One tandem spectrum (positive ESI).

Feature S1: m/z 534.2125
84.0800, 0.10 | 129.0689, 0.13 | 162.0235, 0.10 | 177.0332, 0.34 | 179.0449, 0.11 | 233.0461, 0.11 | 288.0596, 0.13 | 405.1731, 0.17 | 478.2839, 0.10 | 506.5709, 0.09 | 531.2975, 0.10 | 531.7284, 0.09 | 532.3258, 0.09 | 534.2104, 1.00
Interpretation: Tentative composition C30H32NO8+. This ion alone may not settle the call. It comes off at 4.3 min.

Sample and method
Source: Mus musculus
MS platform: maXis
Material: liver
Treatment: poly I:C, no Streptococcus
Project: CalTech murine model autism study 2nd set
